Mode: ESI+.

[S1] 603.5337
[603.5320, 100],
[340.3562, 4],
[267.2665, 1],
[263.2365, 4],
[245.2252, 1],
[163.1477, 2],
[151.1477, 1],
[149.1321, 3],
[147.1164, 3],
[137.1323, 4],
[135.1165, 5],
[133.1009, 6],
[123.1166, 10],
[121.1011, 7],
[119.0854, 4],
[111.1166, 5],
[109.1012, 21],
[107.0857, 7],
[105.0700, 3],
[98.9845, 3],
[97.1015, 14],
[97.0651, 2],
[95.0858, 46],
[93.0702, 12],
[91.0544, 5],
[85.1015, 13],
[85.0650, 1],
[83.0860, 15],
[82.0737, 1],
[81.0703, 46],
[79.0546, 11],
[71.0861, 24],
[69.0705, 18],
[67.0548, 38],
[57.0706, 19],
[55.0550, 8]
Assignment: Candidate ion formulas, none certain: C39H71O4+ (88% of fragment height). Top candidate: [M+H]+ of C39H70O4. If C39H71O4+: fragment formulas: 163.1477 C12H19+, 149.1321 C11H17+, 147.1164 C11H15+, 137.1323 C10H17+, 135.1165 C10H15+, 133.1009 C10H13+, 123.1166 C9H15+, 121.1011 C9H13+, 119.0854 C9H11+, 111.1166 C8H15+, 109.1012 C8H13+, 107.0857 C8H11+, 105.0700 C8H9+, 97.1015 C7H13+, 97.0651 C6H9O+, 95.0858 C7H11+, 93.0702 C7H9+, 91.0544 C7H7+, 85.1015 C6H13+, 83.0860 C6H11+, 81.0703 C6H9+, 79.0546 C6H7+, 71.0861 C5H11+, 69.0705 C5H9+, 67.0548 C5H7+, 57.0706 C4H9+, 55.0550 C4H7+. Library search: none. tR 17.3 min.

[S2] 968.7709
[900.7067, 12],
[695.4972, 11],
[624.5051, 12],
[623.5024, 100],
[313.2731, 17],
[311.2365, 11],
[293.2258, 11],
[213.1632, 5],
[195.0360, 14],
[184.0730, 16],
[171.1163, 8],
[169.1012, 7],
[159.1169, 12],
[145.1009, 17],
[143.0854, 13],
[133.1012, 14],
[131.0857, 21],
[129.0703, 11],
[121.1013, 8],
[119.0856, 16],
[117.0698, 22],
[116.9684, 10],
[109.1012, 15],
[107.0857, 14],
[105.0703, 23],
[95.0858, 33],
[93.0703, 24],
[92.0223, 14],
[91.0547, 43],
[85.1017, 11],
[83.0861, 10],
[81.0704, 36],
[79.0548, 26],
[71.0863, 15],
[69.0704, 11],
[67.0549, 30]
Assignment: The ion is C63H102NO6+. tR 17.8 min.
Peak formulas, by exact mass: 67.0549 C5H7+ | 69.0704 C5H9+ | 71.0863 C5H11+ | 79.0548 C6H7+ | 81.0704 C6H9+ | 83.0861 C6H11+ | 85.1017 C6H13+ | 91.0547 C7H7+ | 93.0703 C7H9+ | 95.0858 C7H11+ | 105.0703 C8H9+ | 107.0857 C8H11+ | 109.1012 C8H13+ | 117.0698 C9H9+ | 119.0856 C9H11+ | 121.1013 C9H13+ | 129.0703 C10H9+ | 131.0857 C10H11+ | 133.1012 C10H13+ | 143.0854 C11H11+ | 145.1009 C11H13+ | 159.1169 C12H15+ | 169.1012 C13H13+ | 171.1163 C13H15+ | 184.0730 C9H12O4+• | 213.1632 C16H21+ | 900.7067 C58H94NO6+ (loss of C5H8)

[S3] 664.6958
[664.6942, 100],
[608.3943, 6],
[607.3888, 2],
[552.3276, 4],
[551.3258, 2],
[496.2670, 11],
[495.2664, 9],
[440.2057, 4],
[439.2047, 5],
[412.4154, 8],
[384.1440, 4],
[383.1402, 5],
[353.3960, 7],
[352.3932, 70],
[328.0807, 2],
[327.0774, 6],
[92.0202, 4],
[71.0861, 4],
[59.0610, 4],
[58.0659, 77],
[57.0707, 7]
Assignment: The ion is C44H90NO2+. tR 18.2 min.

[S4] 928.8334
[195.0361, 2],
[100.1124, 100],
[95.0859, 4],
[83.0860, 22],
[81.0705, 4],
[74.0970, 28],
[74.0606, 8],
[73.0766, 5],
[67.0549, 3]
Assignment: Tentative composition C59H110NO6+. tR 18.3 min.
Peak formulas, by exact mass: 81.0705 C6H9+ | 83.0860 C6H11+ | 95.0859 C7H11+

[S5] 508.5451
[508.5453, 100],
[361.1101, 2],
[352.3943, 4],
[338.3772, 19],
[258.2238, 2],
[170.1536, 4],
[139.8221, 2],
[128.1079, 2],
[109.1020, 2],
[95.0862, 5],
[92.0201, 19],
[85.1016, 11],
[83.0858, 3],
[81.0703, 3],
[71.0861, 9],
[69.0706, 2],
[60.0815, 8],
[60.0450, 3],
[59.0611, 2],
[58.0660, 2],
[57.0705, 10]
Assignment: Fragments with one fitting formula: 95.0862 C7H11+, 85.1016 C6H13+, 83.0858 C6H11+, 81.0703 C6H9+, 71.0861 C5H11+, 60.0450 C2H6NO+. No formula scored well. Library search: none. tR 18.4 min.

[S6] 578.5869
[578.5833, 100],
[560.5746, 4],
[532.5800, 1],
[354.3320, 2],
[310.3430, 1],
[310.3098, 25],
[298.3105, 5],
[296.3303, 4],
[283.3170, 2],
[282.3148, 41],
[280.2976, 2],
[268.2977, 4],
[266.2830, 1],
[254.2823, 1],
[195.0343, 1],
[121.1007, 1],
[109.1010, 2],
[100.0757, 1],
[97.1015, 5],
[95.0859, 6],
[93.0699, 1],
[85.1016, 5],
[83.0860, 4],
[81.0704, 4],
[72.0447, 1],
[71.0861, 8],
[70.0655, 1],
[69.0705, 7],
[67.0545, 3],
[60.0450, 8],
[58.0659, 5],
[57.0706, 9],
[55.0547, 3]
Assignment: Fragments with one fitting formula: 109.1010 C8H13+, 97.1015 C7H13+, 95.0859 C7H11+, 85.1016 C6H13+, 83.0860 C6H11+, 81.0704 C6H9+, 71.0861 C5H11+, 69.0705 C5H9+, 67.0545 C5H7+, 60.0450 C2H6NO+, 55.0547 C4H7+. No formula scored well. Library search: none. tR 18.5 min.

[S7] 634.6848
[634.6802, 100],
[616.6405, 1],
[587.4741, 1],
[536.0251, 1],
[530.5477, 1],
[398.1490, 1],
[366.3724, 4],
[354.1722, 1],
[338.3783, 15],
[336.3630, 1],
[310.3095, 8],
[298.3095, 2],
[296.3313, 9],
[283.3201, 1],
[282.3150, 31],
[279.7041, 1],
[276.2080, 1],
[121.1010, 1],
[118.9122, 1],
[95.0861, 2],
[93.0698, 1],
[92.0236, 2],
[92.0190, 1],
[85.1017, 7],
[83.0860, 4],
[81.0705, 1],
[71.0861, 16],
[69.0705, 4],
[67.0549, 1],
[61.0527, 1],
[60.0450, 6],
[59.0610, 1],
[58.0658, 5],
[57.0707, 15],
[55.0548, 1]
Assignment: Fragments with one fitting formula: 95.0861 C7H11+, 85.1017 C6H13+, 83.0860 C6H11+, 71.0861 C5H11+, 69.0705 C5H9+, 60.0450 C2H6NO+. No formula scored well. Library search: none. tR 19.3 min.

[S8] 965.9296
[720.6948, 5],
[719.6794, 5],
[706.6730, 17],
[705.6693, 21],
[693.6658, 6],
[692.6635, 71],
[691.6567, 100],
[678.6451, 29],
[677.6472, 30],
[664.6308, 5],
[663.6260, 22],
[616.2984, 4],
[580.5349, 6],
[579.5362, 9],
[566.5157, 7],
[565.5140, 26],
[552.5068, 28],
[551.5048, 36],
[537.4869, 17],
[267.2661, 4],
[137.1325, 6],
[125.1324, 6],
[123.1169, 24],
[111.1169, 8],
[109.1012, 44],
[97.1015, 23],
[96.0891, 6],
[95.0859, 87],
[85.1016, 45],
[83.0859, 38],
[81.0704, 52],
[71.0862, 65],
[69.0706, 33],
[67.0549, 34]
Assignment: The ion is C61H122NO6+. Likely class: Glycerolipids. What was isolated is the M+1 isotope of that ion. tR 20.2 min.

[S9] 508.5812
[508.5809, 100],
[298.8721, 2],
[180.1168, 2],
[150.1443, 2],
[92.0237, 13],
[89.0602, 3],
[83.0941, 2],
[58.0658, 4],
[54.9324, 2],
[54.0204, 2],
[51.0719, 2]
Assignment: Tentative composition C35H74N+. This scan alone may not settle the call. tR 21.4 min.

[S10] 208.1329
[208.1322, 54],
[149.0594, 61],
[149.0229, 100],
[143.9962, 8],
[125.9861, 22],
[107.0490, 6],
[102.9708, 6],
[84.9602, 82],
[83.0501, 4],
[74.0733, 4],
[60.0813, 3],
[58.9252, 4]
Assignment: Tentative composition C12H18NO2+. Much of the strong signal is not assigned to this ion. tR 24.5 min.

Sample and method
Species: Homo sapiens
Acquired on: Q-Exactive MS
Study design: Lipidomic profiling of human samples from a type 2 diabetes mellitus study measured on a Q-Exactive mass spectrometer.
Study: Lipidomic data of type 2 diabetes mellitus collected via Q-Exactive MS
